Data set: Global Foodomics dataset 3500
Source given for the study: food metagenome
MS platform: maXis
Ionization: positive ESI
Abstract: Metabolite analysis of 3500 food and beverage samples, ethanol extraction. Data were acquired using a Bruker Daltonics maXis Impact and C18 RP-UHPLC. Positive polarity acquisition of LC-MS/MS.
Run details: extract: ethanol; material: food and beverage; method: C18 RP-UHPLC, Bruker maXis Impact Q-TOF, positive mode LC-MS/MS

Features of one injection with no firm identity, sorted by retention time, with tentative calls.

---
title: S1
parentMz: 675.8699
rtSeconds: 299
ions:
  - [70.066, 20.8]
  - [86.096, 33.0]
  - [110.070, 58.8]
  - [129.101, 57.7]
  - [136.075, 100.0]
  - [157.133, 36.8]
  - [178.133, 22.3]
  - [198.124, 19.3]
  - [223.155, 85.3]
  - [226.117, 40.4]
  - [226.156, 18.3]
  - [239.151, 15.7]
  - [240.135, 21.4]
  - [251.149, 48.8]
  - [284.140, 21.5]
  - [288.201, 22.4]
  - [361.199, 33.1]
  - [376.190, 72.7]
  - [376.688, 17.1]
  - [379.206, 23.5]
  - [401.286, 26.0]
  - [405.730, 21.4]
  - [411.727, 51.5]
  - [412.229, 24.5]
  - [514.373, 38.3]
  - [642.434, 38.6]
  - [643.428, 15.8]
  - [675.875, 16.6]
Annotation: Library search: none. No confident formula. Fragments with one fitting formula: 157.133 C8H17N2O+, 110.070 C5H8N3+, 86.096 C5H12N+. Commonly read as 110.070 (histidine immonium), 86.096 (leucine or isoleucine immonium), though other structures fit.

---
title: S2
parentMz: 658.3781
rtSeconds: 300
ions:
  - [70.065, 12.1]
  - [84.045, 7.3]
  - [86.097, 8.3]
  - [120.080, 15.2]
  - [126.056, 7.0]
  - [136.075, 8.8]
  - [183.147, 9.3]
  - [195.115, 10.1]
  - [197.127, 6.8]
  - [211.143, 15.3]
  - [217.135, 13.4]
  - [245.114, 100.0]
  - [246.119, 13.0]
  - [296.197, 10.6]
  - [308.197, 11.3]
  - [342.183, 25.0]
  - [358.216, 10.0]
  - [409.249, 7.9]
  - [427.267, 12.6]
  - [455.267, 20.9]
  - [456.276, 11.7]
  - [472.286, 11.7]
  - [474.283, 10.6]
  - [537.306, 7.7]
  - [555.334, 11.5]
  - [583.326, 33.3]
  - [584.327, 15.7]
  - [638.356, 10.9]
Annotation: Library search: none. No confident formula. Fragments with one fitting formula: 136.075 C8H10NO+, 120.080 C8H10N+, 70.065 C4H8N+. Commonly read as 120.080 (phenylalanine immonium), though other structures fit.

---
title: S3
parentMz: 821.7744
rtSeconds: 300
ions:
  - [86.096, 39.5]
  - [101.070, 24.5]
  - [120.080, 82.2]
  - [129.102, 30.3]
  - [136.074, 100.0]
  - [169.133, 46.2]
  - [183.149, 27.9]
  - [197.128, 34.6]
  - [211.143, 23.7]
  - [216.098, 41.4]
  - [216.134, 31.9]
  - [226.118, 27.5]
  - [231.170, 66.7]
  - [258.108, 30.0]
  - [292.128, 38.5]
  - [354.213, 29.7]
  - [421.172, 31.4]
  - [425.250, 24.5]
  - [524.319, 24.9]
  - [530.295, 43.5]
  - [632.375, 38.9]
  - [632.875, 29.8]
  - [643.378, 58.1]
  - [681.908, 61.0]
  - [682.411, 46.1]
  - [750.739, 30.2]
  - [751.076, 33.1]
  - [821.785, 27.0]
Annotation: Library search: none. No confident formula. Fragments with one fitting formula: 169.133 C9H17N2O+, 120.080 C8H10N+, 101.070 C4H9N2O+, 86.096 C5H12N+. Commonly read as 120.080 (phenylalanine immonium), 86.096 (leucine or isoleucine immonium), though other structures fit.

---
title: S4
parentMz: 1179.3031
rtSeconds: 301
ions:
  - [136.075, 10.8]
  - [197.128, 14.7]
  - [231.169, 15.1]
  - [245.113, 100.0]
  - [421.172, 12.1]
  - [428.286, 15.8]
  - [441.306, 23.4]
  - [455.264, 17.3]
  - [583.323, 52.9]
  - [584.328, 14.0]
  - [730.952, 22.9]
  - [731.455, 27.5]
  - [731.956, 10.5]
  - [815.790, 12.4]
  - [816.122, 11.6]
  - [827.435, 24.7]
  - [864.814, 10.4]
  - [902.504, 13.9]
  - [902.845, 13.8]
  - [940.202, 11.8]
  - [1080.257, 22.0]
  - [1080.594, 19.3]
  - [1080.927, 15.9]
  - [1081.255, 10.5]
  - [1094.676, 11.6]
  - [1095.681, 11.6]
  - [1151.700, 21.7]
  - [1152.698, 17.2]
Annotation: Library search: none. No confident formula. Fragments with one fitting formula: 136.075 C8H10NO+.

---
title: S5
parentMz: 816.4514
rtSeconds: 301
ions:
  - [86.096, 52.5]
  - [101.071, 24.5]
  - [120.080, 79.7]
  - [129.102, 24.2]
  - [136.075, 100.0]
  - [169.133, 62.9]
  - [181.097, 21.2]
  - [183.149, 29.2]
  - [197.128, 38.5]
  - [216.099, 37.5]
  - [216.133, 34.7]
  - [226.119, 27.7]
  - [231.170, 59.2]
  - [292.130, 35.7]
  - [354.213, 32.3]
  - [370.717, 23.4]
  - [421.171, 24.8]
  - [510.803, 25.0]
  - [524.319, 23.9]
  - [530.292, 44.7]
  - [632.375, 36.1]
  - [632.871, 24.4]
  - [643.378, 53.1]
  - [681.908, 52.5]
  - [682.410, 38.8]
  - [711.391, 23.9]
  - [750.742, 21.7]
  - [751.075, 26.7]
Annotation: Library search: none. No confident formula. Fragments with one fitting formula: 169.133 C9H17N2O+, 120.080 C8H10N+, 101.071 C4H9N2O+, 86.096 C5H12N+. Commonly read as 120.080 (phenylalanine immonium), 86.096 (leucine or isoleucine immonium), though other structures fit.

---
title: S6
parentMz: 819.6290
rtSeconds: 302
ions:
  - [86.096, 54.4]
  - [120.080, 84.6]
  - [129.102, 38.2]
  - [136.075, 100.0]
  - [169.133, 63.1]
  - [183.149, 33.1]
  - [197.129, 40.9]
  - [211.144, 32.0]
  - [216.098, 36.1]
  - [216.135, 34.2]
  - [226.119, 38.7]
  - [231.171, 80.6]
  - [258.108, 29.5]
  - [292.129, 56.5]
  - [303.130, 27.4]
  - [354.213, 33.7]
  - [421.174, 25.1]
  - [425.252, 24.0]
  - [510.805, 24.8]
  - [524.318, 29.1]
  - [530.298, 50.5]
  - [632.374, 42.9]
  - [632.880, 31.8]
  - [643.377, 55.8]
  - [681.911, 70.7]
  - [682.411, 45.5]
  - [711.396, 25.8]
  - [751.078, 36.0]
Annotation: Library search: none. No confident formula. Fragments with one fitting formula: 169.133 C9H17N2O+, 136.075 C8H10NO+, 120.080 C8H10N+, 86.096 C5H12N+. Commonly read as 136.075 (tyrosine immonium), 120.080 (phenylalanine immonium), 86.096 (leucine or isoleucine immonium), though other structures fit.

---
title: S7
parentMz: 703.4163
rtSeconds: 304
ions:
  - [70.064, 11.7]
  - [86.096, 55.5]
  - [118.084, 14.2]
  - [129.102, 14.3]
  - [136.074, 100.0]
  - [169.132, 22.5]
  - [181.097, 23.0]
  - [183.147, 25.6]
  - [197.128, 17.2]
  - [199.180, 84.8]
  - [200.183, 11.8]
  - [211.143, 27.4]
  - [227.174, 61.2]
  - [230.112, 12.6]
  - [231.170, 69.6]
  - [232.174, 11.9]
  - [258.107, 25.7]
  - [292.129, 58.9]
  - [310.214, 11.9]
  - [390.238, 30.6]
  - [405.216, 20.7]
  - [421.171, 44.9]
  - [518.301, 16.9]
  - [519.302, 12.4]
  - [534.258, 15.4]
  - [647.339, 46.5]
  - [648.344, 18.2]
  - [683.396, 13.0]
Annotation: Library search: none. No confident formula. Fragments with one fitting formula: 86.096 C5H12N+, 70.064 C4H8N+. Commonly read as 86.096 (leucine or isoleucine immonium), though other structures fit.

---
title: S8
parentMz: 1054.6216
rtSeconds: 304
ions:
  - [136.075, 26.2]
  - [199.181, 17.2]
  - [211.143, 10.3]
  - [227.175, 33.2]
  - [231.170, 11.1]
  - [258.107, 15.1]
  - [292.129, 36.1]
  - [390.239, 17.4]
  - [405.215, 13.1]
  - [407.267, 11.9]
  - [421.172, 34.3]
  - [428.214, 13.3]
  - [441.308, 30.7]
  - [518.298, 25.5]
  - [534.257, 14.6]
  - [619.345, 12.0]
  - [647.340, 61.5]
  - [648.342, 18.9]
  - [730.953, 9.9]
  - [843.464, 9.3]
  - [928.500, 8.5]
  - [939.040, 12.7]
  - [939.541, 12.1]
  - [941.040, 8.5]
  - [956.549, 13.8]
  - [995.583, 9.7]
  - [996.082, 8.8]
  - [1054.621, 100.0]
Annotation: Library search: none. No confident formula. Fragments with one fitting formula: 136.075 C8H10NO+. Commonly read as 136.075 (tyrosine immonium), though other structures fit.

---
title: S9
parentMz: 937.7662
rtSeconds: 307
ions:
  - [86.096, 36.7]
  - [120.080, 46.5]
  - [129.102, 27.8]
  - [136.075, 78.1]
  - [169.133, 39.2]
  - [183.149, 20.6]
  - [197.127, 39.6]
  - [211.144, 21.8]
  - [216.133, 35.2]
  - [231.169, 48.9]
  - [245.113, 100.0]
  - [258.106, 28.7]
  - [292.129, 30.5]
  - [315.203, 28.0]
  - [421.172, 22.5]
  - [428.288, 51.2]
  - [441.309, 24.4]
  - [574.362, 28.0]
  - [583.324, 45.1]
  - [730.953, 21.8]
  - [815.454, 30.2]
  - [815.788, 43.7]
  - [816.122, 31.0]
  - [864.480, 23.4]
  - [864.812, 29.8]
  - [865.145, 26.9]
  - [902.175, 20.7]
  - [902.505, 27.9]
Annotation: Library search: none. No confident formula. Fragments with one fitting formula: 169.133 C9H17N2O+, 136.075 C8H10NO+, 120.080 C8H10N+, 86.096 C5H12N+. Commonly read as 136.075 (tyrosine immonium), 120.080 (phenylalanine immonium), 86.096 (leucine or isoleucine immonium), though other structures fit.

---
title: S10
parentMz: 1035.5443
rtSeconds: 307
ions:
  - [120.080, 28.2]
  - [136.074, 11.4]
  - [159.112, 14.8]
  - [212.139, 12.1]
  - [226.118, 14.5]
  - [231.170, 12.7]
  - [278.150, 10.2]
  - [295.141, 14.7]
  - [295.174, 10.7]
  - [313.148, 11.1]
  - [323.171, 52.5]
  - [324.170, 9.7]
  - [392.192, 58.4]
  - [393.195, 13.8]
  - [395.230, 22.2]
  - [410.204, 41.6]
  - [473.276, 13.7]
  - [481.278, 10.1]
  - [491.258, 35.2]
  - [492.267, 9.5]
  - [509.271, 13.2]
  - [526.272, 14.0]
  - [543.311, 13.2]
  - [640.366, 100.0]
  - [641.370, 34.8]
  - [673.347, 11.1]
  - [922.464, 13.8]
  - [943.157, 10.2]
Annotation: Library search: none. No confident formula. Fragments with one fitting formula: 159.112 C7H15N2O2+, 120.080 C8H10N+. Commonly read as 120.080 (phenylalanine immonium), though other structures fit.

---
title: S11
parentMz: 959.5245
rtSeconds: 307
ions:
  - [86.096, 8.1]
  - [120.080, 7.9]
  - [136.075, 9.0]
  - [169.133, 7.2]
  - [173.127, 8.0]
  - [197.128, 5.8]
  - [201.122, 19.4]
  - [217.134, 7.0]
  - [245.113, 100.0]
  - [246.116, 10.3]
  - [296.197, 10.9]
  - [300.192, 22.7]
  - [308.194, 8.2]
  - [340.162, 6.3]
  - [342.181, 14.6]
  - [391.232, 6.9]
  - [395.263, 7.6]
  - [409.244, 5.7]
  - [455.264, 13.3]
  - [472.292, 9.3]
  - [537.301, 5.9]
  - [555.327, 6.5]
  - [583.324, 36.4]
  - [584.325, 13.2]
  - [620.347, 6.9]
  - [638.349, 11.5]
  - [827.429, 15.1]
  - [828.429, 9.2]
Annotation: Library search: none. No confident formula. Fragments with one fitting formula: 173.127 C8H17N2O2+, 169.133 C9H17N2O+, 136.075 C8H10NO+, 120.080 C8H10N+, 86.096 C5H12N+.

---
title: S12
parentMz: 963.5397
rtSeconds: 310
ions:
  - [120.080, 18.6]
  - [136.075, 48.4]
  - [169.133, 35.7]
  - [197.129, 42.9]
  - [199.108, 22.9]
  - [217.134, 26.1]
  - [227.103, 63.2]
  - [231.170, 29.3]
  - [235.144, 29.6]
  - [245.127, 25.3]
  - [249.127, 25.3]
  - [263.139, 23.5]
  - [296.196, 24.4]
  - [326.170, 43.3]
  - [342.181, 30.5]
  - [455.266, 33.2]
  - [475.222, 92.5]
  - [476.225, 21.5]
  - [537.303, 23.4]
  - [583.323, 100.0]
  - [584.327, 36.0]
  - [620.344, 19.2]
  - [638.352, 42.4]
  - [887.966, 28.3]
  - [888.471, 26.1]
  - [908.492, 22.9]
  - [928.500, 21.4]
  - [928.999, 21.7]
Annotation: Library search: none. No confident formula. Losses from the precursor: H2O + NH3 to 928.500. Fragments with one fitting formula: 169.133 C9H17N2O+, 136.075 C8H10NO+, 120.080 C8H10N+. Commonly read as 136.075 (tyrosine immonium), 120.080 (phenylalanine immonium), though other structures fit.

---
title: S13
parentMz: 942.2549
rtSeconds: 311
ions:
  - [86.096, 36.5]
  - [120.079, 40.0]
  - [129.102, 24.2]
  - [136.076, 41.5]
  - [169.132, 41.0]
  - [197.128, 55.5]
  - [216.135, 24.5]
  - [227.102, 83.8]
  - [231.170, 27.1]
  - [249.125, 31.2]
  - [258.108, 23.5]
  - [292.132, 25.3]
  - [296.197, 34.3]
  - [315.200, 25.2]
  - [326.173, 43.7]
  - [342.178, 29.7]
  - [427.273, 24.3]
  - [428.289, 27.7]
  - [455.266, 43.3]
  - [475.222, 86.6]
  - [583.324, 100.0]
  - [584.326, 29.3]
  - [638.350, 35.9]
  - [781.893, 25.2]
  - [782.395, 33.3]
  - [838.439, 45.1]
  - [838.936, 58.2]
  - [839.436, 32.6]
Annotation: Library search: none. No confident formula. Fragments with one fitting formula: 169.132 C9H17N2O+, 86.096 C5H12N+. Commonly read as 86.096 (leucine or isoleucine immonium), though other structures fit.

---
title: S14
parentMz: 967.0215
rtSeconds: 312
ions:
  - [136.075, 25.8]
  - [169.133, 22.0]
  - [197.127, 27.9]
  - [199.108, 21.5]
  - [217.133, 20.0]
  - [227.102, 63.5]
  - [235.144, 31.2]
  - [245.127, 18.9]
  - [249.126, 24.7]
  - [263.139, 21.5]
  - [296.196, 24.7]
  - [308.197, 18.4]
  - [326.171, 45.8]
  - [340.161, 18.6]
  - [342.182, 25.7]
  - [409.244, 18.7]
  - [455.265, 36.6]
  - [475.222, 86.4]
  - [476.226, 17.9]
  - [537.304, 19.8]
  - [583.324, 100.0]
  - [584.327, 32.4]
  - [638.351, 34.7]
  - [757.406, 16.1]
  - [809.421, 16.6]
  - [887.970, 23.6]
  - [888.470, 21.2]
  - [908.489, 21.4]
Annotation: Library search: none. No confident formula. Fragments with one fitting formula: 169.133 C9H17N2O+, 136.075 C8H10NO+. Commonly read as 136.075 (tyrosine immonium), though other structures fit.

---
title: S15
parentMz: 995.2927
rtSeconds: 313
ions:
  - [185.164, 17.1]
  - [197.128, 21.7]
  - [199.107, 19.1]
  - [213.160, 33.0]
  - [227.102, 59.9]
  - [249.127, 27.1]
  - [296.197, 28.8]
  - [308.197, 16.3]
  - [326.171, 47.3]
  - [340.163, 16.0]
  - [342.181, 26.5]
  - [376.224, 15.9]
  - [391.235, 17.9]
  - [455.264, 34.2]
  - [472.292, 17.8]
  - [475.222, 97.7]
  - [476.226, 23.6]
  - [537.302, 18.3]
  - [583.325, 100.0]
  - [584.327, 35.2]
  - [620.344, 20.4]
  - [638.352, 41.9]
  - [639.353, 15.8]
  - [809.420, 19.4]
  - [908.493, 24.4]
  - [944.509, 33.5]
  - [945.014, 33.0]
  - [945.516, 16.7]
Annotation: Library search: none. No confident formula.

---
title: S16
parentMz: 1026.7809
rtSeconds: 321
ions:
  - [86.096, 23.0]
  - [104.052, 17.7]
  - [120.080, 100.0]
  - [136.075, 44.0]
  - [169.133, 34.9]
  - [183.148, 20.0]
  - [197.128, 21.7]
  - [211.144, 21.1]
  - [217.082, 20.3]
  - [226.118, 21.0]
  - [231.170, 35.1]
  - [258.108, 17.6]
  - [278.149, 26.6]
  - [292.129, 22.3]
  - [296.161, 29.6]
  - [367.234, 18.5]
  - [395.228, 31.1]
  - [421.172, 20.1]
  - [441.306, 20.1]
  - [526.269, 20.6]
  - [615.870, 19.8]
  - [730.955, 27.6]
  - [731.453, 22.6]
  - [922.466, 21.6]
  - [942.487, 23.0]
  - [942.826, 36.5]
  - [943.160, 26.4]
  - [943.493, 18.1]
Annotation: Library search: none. No confident formula. Fragments with one fitting formula: 169.133 C9H17N2O+, 136.075 C8H10NO+, 120.080 C8H10N+, 86.096 C5H12N+. Commonly read as 136.075 (tyrosine immonium), 120.080 (phenylalanine immonium), 86.096 (leucine or isoleucine immonium), though other structures fit.

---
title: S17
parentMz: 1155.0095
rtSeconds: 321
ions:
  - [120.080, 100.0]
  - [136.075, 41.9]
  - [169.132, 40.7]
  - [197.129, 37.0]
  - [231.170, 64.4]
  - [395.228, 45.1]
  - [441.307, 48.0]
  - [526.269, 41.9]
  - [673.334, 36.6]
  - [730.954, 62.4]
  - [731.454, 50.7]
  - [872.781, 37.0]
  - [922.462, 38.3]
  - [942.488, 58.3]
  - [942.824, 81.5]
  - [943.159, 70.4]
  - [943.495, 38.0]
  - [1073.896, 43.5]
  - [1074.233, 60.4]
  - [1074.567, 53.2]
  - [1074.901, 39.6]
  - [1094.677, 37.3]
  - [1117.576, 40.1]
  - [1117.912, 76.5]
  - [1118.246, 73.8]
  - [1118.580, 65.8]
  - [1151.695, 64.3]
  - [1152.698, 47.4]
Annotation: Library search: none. No confident formula. Fragments with one fitting formula: 136.075 C8H10NO+, 120.080 C8H10N+. Commonly read as 136.075 (tyrosine immonium), 120.080 (phenylalanine immonium), though other structures fit.

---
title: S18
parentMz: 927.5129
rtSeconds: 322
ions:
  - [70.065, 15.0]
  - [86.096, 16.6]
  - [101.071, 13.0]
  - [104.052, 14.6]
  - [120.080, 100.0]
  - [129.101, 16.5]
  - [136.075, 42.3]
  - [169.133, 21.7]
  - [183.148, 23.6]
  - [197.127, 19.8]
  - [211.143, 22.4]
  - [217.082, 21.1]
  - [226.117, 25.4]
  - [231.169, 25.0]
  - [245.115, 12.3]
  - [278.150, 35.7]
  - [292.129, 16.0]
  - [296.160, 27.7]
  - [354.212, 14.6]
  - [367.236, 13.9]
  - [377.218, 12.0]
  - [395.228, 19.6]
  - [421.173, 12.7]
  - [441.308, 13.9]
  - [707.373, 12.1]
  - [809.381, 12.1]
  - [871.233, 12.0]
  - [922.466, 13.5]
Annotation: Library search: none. No confident formula. Fragments with one fitting formula: 169.133 C9H17N2O+, 136.075 C8H10NO+, 120.080 C8H10N+, 101.071 C4H9N2O+, 86.096 C5H12N+, 70.065 C4H8N+. Commonly read as 136.075 (tyrosine immonium), 120.080 (phenylalanine immonium), 86.096 (leucine or isoleucine immonium), though other structures fit.

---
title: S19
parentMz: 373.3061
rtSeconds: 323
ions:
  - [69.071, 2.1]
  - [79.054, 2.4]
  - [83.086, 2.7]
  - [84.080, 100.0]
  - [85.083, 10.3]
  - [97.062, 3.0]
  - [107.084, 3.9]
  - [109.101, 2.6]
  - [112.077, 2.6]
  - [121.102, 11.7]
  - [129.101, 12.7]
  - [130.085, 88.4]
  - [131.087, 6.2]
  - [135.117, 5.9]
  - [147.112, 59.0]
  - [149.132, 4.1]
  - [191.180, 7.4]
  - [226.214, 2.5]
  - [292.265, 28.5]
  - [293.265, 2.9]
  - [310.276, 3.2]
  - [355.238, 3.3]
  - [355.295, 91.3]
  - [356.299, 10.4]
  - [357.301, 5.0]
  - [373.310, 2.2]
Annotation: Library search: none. No confident formula. Losses from the precursor: H2O to 355.295. Fragments with one fitting formula: 147.112 C6H15N2O2+, 130.085 C6H12NO2+, 84.080 C5H10N+. Commonly read as 84.080 (lysine or pipecolate immonium), though other structures fit.
